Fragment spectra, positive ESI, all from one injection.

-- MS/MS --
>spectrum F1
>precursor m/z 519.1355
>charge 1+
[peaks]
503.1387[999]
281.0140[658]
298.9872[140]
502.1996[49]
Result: Likely siloxane background ion. This scan alone may not settle the call. Estimated probability 0.93. tR 55.7 min.

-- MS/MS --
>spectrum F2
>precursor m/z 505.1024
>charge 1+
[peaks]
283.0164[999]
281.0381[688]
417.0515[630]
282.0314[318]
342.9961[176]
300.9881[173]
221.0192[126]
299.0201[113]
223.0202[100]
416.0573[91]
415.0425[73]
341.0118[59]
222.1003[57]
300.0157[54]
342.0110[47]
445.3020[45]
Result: Likely siloxane background ion. This scan alone may not settle the call. Estimated probability 0.93. tR 55.7 min.

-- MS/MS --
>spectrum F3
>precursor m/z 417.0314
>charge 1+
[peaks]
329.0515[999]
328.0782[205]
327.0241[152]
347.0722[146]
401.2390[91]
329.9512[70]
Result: Likely inorganic or metal-containing ion. This scan alone may not settle the call. Estimated probability 0.78. tR 55.8 min.

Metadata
Source: Homo sapiens
Instrument: LTQ Orbitrap Velos
Material: Calu-3 2B4 cells
Method: lipidomics, positive mode
Treatment: mock infection
Time: 12 hours
Study: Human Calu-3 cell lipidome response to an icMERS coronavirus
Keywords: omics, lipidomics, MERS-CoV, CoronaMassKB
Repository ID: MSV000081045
